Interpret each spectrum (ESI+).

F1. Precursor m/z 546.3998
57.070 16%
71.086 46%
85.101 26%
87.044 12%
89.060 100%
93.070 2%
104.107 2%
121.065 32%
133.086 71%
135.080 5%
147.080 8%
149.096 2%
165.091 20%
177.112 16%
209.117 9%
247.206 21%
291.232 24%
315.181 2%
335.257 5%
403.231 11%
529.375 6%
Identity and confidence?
[M+NH4]+ of C29H52O8; a weak lead is CCCCCCCCCc1ccc(OCCOCCOCCOCCOCCOCCOCCO)cc1 or something close to it. Class: Benzene and substituted derivatives. Estimated probability 0.52. RT = 7.6 min.
Fragment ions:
- 57.070 C4H9+
- 71.086 C5H11+
- 85.101 C6H13+
- 87.044 C4H7O2+
- 121.065 C8H9O+
- 135.080 C9H11O+
- 147.080 C10H11O+
- 165.091 C10H13O2+
- 209.117 C12H17O3+
- 247.206 C17H27O+
- 291.232 C19H31O2+
- 403.231 C20H35O8+
- 529.375 C29H53O8+ loss of NH3
Chance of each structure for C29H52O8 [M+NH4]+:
- 0.22 CCCCCCCCCc1ccc(OCCOCCOCCOCCOCCOCCOCCO)cc1
- 0.18 CCCCCCC(C)(C)c1ccc(OCCOCCOCCOCCOCCOCCOCCO)cc1
- 0.60 other

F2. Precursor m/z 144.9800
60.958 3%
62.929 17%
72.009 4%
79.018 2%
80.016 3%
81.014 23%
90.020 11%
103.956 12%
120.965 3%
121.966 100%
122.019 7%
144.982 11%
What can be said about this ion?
Likely inorganic or metal-containing ion. This scan alone may not settle the call. Estimated probability 0.78. RT = 7.7 min

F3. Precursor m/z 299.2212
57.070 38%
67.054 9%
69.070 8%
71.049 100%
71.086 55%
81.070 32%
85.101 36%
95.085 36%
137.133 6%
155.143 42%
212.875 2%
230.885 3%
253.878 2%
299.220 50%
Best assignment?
Tentative composition C17H31O4+. RT = 7.7 min.
Fragment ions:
- 57.070 C4H9+
- 67.054 C5H7+
- 69.070 C5H9+
- 71.049 C4H7O+
- 71.086 C5H11+
- 81.070 C6H9+
- 85.101 C6H13+
- 95.085 C7H11+
- 137.133 C10H17+
- 155.143 C10H19O+
- 299.220 C17H31O4+ (precursor)

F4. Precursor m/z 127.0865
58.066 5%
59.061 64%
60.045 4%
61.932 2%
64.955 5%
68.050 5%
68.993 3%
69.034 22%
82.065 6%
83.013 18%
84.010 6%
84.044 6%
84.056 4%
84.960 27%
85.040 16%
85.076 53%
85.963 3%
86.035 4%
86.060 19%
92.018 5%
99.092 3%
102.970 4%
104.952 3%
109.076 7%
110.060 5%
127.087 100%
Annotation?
Tentatively 2,4-dimethyl-4,5-dihydro-1H-pyrimidin-6-one, CC1=NC(C)CC(=O)N1 (C6H10N2O, [M+H]+). Estimated probability 0.63. RT = 7.7 min.
Fragment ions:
- 58.066 C3H8N+ loss of C3H3NO
- 59.061 C2H7N2+ loss of C4H4O
- 60.045 C2H6NO+ loss of C4H5N
- 68.050 C4H6N+ loss of C2H5NO
- 69.034 C4H5O+ loss of C2H6N2
- 82.065 C5H8N+ loss of CH3NO
- 84.044 C4H6NO+ loss of C2H5N
- 85.040 C3H5N2O+ loss of C3H6
- 85.076 C4H9N2+ loss of C2H2O
- 86.060 C4H8NO+ loss of C2H3N
- 99.092 C5H11N2+ loss of CO
- 109.076 C6H9N2+ loss of H2O
- 110.060 C6H8NO+ loss of NH3
- 127.087 C6H11N2O+ (precursor)
Chance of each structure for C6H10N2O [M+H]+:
- 0.63 2,4-dimethyl-4,5-dihydro-1H-pyrimidin-6-one, CC1=NC(C)CC(=O)N1
- 0.04 2-methyl-1,4,5,6-tetrahydro-1,3-diazepin-7-one, CC1=NCCCC(=O)N1
- 0.33 other

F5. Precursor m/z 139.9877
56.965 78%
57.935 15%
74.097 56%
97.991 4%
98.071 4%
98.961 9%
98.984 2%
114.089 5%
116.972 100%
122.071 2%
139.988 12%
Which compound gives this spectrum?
Likely inorganic or metal-containing ion. Estimated probability 0.80. RT = 7.7 min

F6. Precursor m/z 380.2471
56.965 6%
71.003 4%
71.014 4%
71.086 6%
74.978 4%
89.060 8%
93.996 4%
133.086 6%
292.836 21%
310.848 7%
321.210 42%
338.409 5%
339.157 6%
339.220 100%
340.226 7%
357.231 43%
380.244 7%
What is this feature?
Low-mass fragments fit 133.086 C6H13O3+, 89.060 C4H9O2+, 71.086 C5H11+. No confident formula. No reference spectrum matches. RT = 7.7 min

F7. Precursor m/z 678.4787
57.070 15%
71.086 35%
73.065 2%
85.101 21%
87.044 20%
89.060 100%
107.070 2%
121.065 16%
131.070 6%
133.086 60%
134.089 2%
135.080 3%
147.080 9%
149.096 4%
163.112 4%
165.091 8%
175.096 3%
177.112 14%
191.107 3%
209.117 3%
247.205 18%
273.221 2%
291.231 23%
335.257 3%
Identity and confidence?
[M+NH4]+ of C35H64O11; a weak lead is CCCCCCCCCc1ccc(OCCOCCOCCOCCOCCOCCOCCOCCOCCOCCO)cc1 or something close to it. Estimated probability 0.52. RT = 7.7 min.
Fragment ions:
- 57.070 C4H9+
- 71.086 C5H11+
- 85.101 C6H13+
- 87.044 C4H7O2+
- 89.060 C4H9O2+
- 121.065 C8H9O+
- 131.070 C6H11O3+
- 133.086 C6H13O3+
- 147.080 C10H11O+
- 165.091 C10H13O2+
- 177.112 C8H17O4+
- 247.205 C17H27O+
- 291.231 C19H31O2+
Chance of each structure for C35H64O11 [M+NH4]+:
- 0.18 CCCCCCCCCc1ccc(OCCOCCOCCOCCOCCOCCOCCOCCOCCOCCO)cc1
- 0.14 CCCCCCC(C)(C)c1ccc(OCCOCCOCCOCCOCCOCCOCCOCCOCCOCCO)cc1
- 0.06 CC(C)CC(C)CC(C)c1ccc(OCCOCCOCCOCCOCCOCCOCCOCCOCCOCCO)cc1
- 0.62 other

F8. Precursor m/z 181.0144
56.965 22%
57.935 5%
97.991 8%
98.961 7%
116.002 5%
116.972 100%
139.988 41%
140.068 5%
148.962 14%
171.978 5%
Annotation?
Likely inorganic or metal-containing ion. Estimated probability 0.80. RT = 7.8 min

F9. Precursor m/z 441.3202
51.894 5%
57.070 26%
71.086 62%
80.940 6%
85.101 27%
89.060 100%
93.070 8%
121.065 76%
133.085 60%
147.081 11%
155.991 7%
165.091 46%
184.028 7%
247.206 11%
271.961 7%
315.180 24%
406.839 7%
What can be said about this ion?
[M+H]+ of C25H44O6; a weak lead is CCCCCCCCCc1ccc(OCCOCCOCCOCCOCCO)cc1 or something close to it. Estimated probability 0.52. RT = 7.8 min.
Fragment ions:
- 57.070 C4H9+
- 71.086 C5H11+
- 85.101 C6H13+
- 93.070 C7H9+
- 121.065 C8H9O+
- 147.081 C10H11O+
- 165.091 C10H13O2+
- 247.206 C17H27O+
- 315.180 C16H27O6+
Chance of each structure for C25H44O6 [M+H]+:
- 0.28 CCCCCCCCCc1ccc(OCCOCCOCCOCCOCCO)cc1
- 0.14 CCCCCCC(C)(C)c1ccc(OCCOCCOCCOCCOCCO)cc1
- 0.58 other

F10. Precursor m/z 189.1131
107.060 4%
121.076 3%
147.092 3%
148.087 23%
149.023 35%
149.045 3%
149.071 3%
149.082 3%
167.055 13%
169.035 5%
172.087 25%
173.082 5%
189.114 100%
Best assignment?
Ion formula C10H13N4+; adduct and structure open. This scan alone may not settle the call. Estimated probability 0.95. RT = 7.7 min.
Fragment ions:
- 107.060 C6H7N2+ loss of C4H6N2
- 121.076 C7H9N2+ loss of C3H4N2
- 147.092 C9H11N2+ loss of CH2N2
- 148.087 C8H10N3+ loss of C2H3N
- 149.082 C7H9N4+ loss of C3H4
- 172.087 C10H10N3+ loss of NH3
- 173.082 C9H9N4+ loss of CH4
- 189.114 C10H13N4+ (precursor)

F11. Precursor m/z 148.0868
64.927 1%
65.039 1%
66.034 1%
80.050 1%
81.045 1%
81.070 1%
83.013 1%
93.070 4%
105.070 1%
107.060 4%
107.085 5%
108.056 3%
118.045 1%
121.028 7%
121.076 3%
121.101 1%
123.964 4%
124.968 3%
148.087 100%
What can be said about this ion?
Ion formula C8H10N3+; adduct and structure open. This scan alone may not settle the call. RT = 7.7 min

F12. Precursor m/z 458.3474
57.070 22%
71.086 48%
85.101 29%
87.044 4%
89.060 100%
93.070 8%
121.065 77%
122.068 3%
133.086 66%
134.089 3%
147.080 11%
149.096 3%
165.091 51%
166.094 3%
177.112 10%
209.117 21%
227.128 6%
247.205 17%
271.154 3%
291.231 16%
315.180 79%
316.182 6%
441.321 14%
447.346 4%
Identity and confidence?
[M+NH4]+ of C25H44O6; a weak lead is CCCCCCCCCc1ccc(OCCOCCOCCOCCOCCO)cc1 or something close to it. Class: Benzene and substituted derivatives. Estimated probability 0.51. RT = 7.7 min.
Fragment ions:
- 57.070 C4H9+
- 71.086 C5H11+
- 85.101 C6H13+
- 87.044 C4H7O2+
- 93.070 C7H9+
- 121.065 C8H9O+
- 147.080 C10H11O+
- 165.091 C10H13O2+
- 209.117 C12H17O3+
- 227.128 C12H19O4+
- 247.205 C17H27O+
- 315.180 C16H27O6+
- 441.321 C25H45O6+ loss of NH3
Chance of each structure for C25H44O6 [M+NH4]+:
- 0.28 CCCCCCC(C)(C)c1ccc(OCCOCCOCCOCCOCCO)cc1
- 0.14 CCCCCCCCCc1ccc(OCCOCCOCCOCCOCCO)cc1
- 0.58 other

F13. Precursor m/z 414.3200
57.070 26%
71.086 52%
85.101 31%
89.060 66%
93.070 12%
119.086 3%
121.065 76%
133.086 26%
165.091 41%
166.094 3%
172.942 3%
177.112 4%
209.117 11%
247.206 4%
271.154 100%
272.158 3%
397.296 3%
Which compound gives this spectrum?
[M+NH4]+ of C23H40O5; a weak lead is nonoxynol 4, CCCCCCCCCc1ccc(OCCOCCOCCOCCO)cc1 or something close to it. Estimated probability 0.51. RT = 7.7 min.
Fragment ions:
- 57.070 C4H9+
- 71.086 C5H11+
- 85.101 C6H13+
- 93.070 C7H9+
- 121.065 C8H9O+
- 165.091 C10H13O2+
- 209.117 C12H17O3+
- 271.154 C14H23O5+
Chance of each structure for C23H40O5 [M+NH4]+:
- 0.30 CCCCCCC(C)(C)c1ccc(OCCOCCOCCOCCO)cc1
- 0.19 nonoxynol 4, CCCCCCCCCc1ccc(OCCOCCOCCOCCO)cc1
- 0.51 other

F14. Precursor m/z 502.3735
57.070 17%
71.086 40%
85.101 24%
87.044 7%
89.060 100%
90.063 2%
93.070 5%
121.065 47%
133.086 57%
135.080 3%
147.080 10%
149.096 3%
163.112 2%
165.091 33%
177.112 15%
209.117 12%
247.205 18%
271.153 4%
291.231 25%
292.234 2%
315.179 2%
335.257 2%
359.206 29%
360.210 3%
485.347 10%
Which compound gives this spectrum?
[M+NH4]+ of C27H48O7; a weak lead is CCCCCCCCCc1ccc(OCCOCCOCCOCCOCCOCCO)cc1 or something close to it. Class: Benzene and substituted derivatives. Estimated probability 0.51. RT = 7.7 min.
Fragment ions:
- 57.070 C4H9+
- 71.086 C5H11+
- 85.101 C6H13+
- 87.044 C4H7O2+
- 93.070 C7H9+
- 121.065 C8H9O+
- 147.080 C10H11O+
- 165.091 C10H13O2+
- 209.117 C12H17O3+
- 247.205 C17H27O+
- 359.206 C18H31O7+
- 485.347 C27H49O7+ loss of NH3
Chance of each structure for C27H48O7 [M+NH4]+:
- 0.21 CCCCCCC(C)(C)c1ccc(OCCOCCOCCOCCOCCOCCO)cc1
- 0.14 CCCCCCCCCc1ccc(OCCOCCOCCOCCOCCOCCO)cc1
- 0.65 other

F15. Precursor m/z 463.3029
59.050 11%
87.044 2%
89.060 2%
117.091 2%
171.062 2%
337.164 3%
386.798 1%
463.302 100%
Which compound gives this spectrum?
[M+Na]+ of C25H44O6; a weak lead is CCCCCCCCCc1ccc(OCCOCCOCCOCCOCCO)cc1 or something close to it. This ion alone may not settle the call. Estimated probability 0.52. RT = 7.7 min.
Fragment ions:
- 59.050 C3H7O+
- 87.044 C4H7O2+
- 117.091 C6H13O2+
- 171.062 C6H12NaO4+
- 337.164 C16H26NaO6+
- 463.302 C25H44NaO6+ (precursor)

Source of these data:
Source given for the study: food fermentation metagenome
Acquired on: Q Exactive
Preparation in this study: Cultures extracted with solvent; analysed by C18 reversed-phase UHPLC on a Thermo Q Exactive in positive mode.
Run details: method: C18 RP-UHPLC positive, Q Exactive; treatment: monoculture
Title: cheese cultures - Jan 2018
